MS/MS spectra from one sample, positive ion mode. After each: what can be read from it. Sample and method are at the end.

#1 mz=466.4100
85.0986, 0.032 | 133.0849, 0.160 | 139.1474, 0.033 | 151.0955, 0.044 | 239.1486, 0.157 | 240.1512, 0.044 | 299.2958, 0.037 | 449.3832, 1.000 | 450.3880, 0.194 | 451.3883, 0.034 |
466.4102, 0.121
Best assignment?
[M+NH4]+ of C25H52O6; a weak lead is CCCCCCCCCCCCCCCOCCOCCOCCOCCOCCO or something close to it. Likely class: Organooxygen compounds. Retention 468 s.
Annotated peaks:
  m/z 466.4102 C25H56NO6+ (precursor)
  m/z 449.3832 C25H53O6+ (NH3 lost)
  m/z 239.1486 C10H23O6+
  m/z 151.0955 C6H15O4+
Structure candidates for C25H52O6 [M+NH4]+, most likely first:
  CCCCCCCCCCCCCCCOCCOCCOCCOCCOCCO 0.55
  not listed 0.45

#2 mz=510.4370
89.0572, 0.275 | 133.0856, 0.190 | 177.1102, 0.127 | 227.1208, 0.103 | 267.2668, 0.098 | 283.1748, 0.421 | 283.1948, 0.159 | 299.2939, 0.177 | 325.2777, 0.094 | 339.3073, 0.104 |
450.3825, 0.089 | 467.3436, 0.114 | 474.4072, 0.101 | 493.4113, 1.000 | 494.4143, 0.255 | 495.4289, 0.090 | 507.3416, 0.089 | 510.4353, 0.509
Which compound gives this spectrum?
Ion formula C27H60NO7+; adduct and structure open. This scan alone may not settle the call. Retention 469 s.

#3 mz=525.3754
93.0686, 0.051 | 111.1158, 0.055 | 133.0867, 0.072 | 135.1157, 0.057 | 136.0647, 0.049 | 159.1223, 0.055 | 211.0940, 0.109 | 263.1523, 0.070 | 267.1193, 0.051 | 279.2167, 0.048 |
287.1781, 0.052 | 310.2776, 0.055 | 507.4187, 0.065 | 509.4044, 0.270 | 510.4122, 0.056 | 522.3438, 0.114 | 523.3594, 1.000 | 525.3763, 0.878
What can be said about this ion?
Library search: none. No confident formula. Fragments with one fitting formula: 135.1157 C10H15+, 111.1158 C8H15+, 93.0686 C7H9+. Retention 473 s.

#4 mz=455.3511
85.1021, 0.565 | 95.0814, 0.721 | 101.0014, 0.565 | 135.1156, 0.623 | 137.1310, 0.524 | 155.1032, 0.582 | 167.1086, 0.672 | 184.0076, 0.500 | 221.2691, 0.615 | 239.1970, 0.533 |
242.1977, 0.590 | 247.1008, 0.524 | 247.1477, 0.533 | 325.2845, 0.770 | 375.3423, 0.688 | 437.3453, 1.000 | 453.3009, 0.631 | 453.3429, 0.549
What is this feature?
Best ion formula, uncertain: C30H47O3+. Some main peaks are unassigned, so the spectrum may be mixed. Retention 480 s.

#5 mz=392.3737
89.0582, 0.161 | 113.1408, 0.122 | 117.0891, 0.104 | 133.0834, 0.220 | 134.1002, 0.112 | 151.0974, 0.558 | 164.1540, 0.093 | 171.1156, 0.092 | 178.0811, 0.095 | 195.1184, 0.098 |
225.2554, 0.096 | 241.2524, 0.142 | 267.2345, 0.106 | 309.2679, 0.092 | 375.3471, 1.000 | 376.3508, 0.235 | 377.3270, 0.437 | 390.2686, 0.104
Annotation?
Best ion formula, uncertain: C22H50NO4+. Some main peaks are unassigned, so the spectrum may be mixed. Retention 488 s.

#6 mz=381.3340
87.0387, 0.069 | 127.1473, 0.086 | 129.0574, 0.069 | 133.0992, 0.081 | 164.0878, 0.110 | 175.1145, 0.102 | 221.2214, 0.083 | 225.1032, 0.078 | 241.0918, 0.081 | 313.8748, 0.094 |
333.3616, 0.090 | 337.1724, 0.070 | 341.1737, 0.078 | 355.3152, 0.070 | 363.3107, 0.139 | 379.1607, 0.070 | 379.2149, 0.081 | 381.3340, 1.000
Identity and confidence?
Best ion formula, uncertain: C22H46NaO3+. Another ion of the same compound would help confirm this. Retention 526 s.

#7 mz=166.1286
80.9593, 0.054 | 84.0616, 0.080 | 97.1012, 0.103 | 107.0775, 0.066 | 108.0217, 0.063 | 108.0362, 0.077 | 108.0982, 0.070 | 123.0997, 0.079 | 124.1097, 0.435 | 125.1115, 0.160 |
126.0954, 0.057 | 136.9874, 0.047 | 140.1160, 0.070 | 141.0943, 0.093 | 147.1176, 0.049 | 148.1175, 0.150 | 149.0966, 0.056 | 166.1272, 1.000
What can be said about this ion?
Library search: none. No confident formula. Losses from the precursor: H2O to 148.1175. Retention 577 s.

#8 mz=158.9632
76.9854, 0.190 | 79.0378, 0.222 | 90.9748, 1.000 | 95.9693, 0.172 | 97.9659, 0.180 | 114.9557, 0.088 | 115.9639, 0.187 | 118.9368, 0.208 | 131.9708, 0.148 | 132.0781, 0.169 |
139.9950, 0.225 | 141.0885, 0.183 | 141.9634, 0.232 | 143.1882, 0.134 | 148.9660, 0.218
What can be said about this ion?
Likely inorganic or metal-containing ion. Retention 598 s.

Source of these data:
Source: Homo sapiens
Acquired on: maXis
Preparation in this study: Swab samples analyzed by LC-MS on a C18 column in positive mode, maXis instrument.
Sample: material: skin swab, hand; method: C18 column, positive mode, maXis
Title: Surferbiome London
Keywords: surferbiome, american gut
Accession: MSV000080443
